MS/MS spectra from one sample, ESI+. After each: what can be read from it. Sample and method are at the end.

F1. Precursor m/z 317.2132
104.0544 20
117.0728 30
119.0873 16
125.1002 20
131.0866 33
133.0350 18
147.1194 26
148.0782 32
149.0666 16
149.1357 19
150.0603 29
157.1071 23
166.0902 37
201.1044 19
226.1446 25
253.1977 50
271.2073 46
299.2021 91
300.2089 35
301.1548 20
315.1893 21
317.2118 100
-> The ion is C20H29O3+. Much of the strong signal is not assigned to this ion. RT 223 s.

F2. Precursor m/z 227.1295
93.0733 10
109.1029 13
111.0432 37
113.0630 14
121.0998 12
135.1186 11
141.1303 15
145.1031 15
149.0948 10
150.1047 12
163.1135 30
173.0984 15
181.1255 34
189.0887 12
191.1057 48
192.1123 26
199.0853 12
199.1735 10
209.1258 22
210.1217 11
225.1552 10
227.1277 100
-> Losses from the precursor: CH2O2 to 181.1255, 3 H2O to 173.0984, CH2O2 + H2O to 163.1135, C3H2O3 to 141.1303. Small ions: 135.1186 C10H15+, 109.1029 C8H13+. No confident formula. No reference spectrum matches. RT 215 s.

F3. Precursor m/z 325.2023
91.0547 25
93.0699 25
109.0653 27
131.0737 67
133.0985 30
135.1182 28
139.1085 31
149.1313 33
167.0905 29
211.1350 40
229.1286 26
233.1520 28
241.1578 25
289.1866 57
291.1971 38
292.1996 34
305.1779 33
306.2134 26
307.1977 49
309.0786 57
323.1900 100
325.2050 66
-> Small ions: 135.1182 C10H15+, 91.0547 C7H7+. No confident formula. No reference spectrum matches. RT 220 s.

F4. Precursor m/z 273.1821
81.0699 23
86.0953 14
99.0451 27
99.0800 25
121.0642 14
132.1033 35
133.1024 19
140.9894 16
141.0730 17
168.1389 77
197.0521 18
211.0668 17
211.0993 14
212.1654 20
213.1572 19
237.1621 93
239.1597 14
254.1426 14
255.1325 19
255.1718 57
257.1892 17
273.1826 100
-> Tentative composition C13H25N2O4+. (p = 0.58). RT 214 s.
Peaks:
- 273.1826 = C13H25N2O4+ (precursor)
- 255.1718 = C13H23N2O3+
- 237.1621 = C13H21N2O2+
- 212.1654 = C12H22NO2+
- 168.1389 = C10H18NO+
- 133.1024 = C10H13+
- 132.1033 = C6H14NO2+
- 121.0642 = C8H9O+
- 99.0800 = C6H11O+
- 99.0451 = C5H7O2+
- 81.0699 = C6H9+

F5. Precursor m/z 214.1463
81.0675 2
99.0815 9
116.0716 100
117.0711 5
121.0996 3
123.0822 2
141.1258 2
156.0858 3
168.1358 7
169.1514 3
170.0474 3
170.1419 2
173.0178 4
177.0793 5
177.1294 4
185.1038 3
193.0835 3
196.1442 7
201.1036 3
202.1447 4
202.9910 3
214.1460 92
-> C11H20NO3+; most likely C11H19NO3 as [M+H]+. No structure assigned. This scan alone may not settle the call. (p = 0.76). RT 216 s.
Peaks:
- 214.1460 = C11H20NO3+ (precursor)
- 117.0711 = C9H9+
- 116.0716 = C5H10NO2+
- 99.0815 = C6H11O+

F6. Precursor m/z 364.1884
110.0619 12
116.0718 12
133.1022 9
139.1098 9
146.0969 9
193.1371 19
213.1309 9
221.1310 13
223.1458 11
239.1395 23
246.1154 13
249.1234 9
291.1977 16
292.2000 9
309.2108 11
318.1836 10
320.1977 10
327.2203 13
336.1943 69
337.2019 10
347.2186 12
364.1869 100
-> The ion is C18H26N3O5+. This scan alone may not settle the call. (p = 0.90). RT 210 s.
Peaks:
- 364.1869 = C18H26N3O5+ (precursor)
- 336.1943 = C17H26N3O4+
- 320.1977 = C17H26N3O3+
- 318.1836 = C17H24N3O3+
- 249.1234 = C13H17N2O3+
- 246.1154 = C14H16NO3+
- 239.1395 = C12H19N2O3+
- 223.1458 = C12H19N2O2+
- 221.1310 = C12H17N2O2+
- 146.0969 = C10H12N+
- 133.1022 = C10H13+
- 116.0718 = C5H10NO2+
- 110.0619 = C6H8NO+

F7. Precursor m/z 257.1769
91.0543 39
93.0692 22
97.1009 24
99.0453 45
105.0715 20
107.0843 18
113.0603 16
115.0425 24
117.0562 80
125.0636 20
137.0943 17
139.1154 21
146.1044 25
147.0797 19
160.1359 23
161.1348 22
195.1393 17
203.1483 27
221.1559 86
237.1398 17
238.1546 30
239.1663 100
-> Tentative composition C14H25O4+. (p = 0.58). RT 208 s.
Peaks:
- 239.1663 = C14H23O3+
- 221.1559 = C14H21O2+
- 195.1393 = C12H19O2+
- 161.1348 = C12H17+
- 117.0562 = C5H9O3+
- 113.0603 = C6H9O2+
- 105.0715 = C8H9+
- 99.0453 = C5H7O2+
- 97.1009 = C7H13+
- 93.0692 = C7H9+
- 91.0543 = C7H7+
Structure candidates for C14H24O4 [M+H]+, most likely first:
- [3,5,7-tris(hydroxymethyl)-1-adamantyl]methanol, OCC12CC3(CO)CC(CO)(C1)CC(CO)(C2)C3: 19%
- CCCCCCCCC1OC(=O)C2OC(O)CC12: 5%
- not listed: 76%

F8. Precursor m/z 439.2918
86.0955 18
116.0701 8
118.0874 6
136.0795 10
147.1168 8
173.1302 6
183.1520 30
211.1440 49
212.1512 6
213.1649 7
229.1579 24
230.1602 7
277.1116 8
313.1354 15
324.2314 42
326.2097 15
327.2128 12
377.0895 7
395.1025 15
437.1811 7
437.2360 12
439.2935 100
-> C22H39N4O5+; most likely C22H38N4O5 as [M+H]+. No structure assigned. Likely class: Polypeptides. This scan alone may not settle the call. (p = 0.88). RT 219 s.
Peaks:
- 439.2935 = C22H39N4O5+ (precursor)
- 326.2097 = C16H28N3O4+
- 324.2314 = C17H30N3O3+
- 213.1649 = C16H21+
- 211.1440 = C11H19N2O2+
- 173.1302 = C8H17N2O2+
- 147.1168 = C11H15+
- 118.0874 = C5H12NO2+
- 86.0955 = C5H12N+

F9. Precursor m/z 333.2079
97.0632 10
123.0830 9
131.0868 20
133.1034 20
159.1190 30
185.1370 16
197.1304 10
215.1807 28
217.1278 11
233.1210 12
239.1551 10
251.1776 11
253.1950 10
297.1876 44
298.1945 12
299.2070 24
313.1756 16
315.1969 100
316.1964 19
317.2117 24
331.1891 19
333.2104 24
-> C20H29O4+; most likely C20H28O4 as [M+H]+. No structure assigned. (p = 0.75). RT 213 s.
Peaks:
- 333.2104 = C20H29O4+ (precursor)
- 315.1969 = C20H27O3+
- 297.1876 = C20H25O2+
- 253.1950 = C19H25+
- 215.1807 = C16H23+
- 159.1190 = C12H15+
- 133.1034 = C10H13+
- 131.0868 = C10H11+

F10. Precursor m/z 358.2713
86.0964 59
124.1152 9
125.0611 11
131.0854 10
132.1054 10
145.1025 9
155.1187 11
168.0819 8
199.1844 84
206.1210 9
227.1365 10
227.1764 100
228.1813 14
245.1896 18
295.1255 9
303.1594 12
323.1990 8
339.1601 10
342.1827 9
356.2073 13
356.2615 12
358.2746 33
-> Tentative composition C18H36N3O4+. (p = 0.63). RT 213 s.
Peaks:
- 358.2746 = C18H36N3O4+ (precursor)
- 227.1764 = C12H23N2O2+
- 168.0819 = C12H10N+
- 155.1187 = C8H15N2O+
- 145.1025 = C11H13+
- 131.0854 = C10H11+
- 125.0611 = C7H9O2+
- 86.0964 = C5H12N+
Structure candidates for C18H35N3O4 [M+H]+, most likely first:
- Leu-leu-leu, CC(C)CC(N)C(=O)NC(CC(C)C)C(=O)NC(CC(C)C)C(=O)O: 13%
- Ile-Ile-Ile, CCC(C)C(N)C(=O)NC(C(=O)NC(C(=O)O)C(C)CC)C(C)CC: 8%
- Ile-Ile-Leu, CCC(C)C(N)C(=O)NC(C(=O)NC(CC(C)C)C(=O)O)C(C)CC: 5%
- Leu-Ile-Ile, CCC(C)C(NC(=O)C(NC(=O)C(N)CC(C)C)C(C)CC)C(=O)O: 5%
- Ile-Leu-Ile, CCC(C)C(N)C(=O)NC(CC(C)C)C(=O)NC(C(=O)O)C(C)CC: 5%
- not listed: 64%

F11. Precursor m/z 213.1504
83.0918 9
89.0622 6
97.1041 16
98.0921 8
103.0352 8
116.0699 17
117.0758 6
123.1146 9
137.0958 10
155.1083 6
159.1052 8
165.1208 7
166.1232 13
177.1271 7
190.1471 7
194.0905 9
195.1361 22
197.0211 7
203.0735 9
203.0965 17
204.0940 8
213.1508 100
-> Tentative composition C12H21O3+. This scan alone may not settle the call. RT 211 s.

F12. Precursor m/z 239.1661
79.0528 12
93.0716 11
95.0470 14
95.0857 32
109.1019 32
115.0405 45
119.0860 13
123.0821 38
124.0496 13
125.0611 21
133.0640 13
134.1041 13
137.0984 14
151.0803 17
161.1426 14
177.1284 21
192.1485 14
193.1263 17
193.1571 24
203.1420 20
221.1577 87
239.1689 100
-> Small ions: 137.0984 C9H13O+, 109.1019 C8H13+, 93.0716 C7H9+. No confident formula. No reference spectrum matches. RT 206 s.

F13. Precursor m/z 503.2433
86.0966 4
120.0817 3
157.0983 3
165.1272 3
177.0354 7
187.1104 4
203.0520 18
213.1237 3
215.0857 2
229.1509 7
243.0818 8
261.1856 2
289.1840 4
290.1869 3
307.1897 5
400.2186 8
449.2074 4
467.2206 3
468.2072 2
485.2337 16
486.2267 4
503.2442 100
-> Losses from the precursor: H2O to 485.2337, H2O + NH3 to 468.2072, 2 H2O to 467.2206. Small ions: 120.0817 C8H10N+, 86.0966 C5H12N+. Tentative formulas, best first: C23H39N2O8S+, score 0.25; C26H35N2O8+, score 0.09. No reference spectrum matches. RT 208 s.

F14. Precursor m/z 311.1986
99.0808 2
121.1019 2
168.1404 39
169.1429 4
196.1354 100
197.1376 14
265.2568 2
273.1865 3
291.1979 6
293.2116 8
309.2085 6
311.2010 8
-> C16H27N2O4+; most likely C16H26N2O4 as [M+H]+. No structure assigned. (p = 0.80). RT 215 s.
Peaks:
- 311.2010 = C16H27N2O4+ (precursor)
- 196.1354 = C11H18NO2+
- 168.1404 = C10H18NO+
Structure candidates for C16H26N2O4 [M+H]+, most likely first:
- CC(C)(C)CC(=O)N1CCCC1C(=O)N1CCC(C(=O)O)C1: 13%
- CCCCCC(=O)N1CCCC1C(=O)N1CCCC1C(=O)O (in silico): 6%
- not listed: 81%

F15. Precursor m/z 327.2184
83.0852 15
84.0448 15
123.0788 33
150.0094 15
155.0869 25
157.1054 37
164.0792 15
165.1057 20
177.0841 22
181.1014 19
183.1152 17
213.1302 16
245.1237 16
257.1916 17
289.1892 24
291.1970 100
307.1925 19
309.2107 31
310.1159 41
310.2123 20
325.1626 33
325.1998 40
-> Losses from the precursor: 2 H2O to 291.1970. Small ions: 155.0869 C12H11+, 84.0448 C4H6NO+, 83.0852 C6H11+. No confident formula. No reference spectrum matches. RT 207 s.

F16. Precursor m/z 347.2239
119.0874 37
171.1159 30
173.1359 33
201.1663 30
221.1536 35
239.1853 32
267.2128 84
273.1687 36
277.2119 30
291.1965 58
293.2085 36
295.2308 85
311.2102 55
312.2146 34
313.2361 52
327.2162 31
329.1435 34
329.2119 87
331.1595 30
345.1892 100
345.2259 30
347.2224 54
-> Tentative composition C21H31O4+. Much of the strong signal is not assigned to this ion. RT 215 s.

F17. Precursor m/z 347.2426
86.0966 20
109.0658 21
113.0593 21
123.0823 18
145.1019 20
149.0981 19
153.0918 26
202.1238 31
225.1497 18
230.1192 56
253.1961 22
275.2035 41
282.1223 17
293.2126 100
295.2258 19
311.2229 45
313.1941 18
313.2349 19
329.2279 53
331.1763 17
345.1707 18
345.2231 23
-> Losses from the precursor: 2 H2O to 311.2229, 3 H2O to 293.2126. Small ions: 123.0823 C8H11O+, 86.0966 C5H12N+. No confident formula. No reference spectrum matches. RT 226 s.

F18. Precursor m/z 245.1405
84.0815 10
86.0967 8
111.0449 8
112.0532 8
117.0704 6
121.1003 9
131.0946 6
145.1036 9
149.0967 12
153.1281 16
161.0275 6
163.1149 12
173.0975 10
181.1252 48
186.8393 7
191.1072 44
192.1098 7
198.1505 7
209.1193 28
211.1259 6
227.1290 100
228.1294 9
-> Tentative composition C12H21O5+. (p = 0.81). RT 216 s.
Peaks:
- 227.1290 = C12H19O4+
- 209.1193 = C12H17O3+
- 191.1072 = C12H15O2+
- 173.0975 = C12H13O+
- 153.1281 = C10H17O+
- 149.0967 = C10H13O+
- 121.1003 = C9H13+
- 117.0704 = C9H9+
- 111.0449 = C6H7O2+

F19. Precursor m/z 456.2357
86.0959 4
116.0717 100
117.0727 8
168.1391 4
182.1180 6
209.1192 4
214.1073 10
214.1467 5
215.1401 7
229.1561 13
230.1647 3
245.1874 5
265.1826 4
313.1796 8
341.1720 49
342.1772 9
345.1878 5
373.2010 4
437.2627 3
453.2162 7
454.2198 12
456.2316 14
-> Small ions: 116.0717 C5H10NO2+. Tentative formulas, best first: C21H34N3O8+, score 0.19. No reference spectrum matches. RT 221 s.

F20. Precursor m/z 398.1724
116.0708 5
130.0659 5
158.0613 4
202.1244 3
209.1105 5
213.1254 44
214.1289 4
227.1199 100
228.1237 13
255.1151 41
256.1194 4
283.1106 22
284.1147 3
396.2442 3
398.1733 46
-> C21H24N3O5+; most likely C21H23N3O5 as [M+H]+. No structure assigned. (p = 0.84). RT 214 s.
Peaks:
- 398.1733 = C21H24N3O5+ (precursor)
- 283.1106 = C16H15N2O3+
- 255.1151 = C15H15N2O2+
- 227.1199 = C14H15N2O+
- 213.1254 = C10H17N2O3+
- 209.1105 = C14H13N2+
- 158.0613 = C10H8NO+
- 130.0659 = C9H8N+
- 116.0708 = C5H10NO2+
Structure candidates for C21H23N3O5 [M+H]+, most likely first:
- O=C(Cc1c[nH]c2ccccc12)C(=O)N1CCCC1C(=O)N1CCCC1C(=O)O (in silico): 21%
- not listed: 79%

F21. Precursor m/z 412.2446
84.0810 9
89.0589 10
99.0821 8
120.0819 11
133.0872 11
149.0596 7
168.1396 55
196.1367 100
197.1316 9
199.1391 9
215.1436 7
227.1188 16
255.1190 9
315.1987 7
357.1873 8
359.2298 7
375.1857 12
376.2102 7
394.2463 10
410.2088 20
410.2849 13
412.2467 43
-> Tentative composition C20H34N3O6+. This scan alone may not settle the call. RT 212 s.

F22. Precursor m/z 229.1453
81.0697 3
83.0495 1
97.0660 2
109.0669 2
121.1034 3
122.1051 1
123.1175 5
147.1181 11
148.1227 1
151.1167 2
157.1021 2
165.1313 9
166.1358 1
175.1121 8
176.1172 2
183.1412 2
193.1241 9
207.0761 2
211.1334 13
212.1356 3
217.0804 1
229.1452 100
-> A weak lead: FA 12:2;O2, C12H20O4, [M+H]+. (p = 0.61). RT 204 s.
Peaks:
- 229.1452 = C12H21O4+ (precursor)
- 211.1334 = C12H19O3+
- 193.1241 = C12H17O2+
- 175.1121 = C12H15O+
- 157.1021 = C12H13+
- 147.1181 = C11H15+
- 123.1175 = C9H15+
- 109.0669 = C7H9O+
- 97.0660 = C6H9O+
- 83.0495 = C5H7O+
- 81.0697 = C6H9+

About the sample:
Source: Mus musculus
Acquired on: maXis
Sample metadata: material: feces; health: obese, CD8KO; method: reverse phase C18, ESI positive, maXis Impact HD; genotype: Cd8a knockout; extract: ethanol-water (9:1); time: 6 months; antibiotics: none; strain: C57Bl/6; treatment: high-fat diet
Title: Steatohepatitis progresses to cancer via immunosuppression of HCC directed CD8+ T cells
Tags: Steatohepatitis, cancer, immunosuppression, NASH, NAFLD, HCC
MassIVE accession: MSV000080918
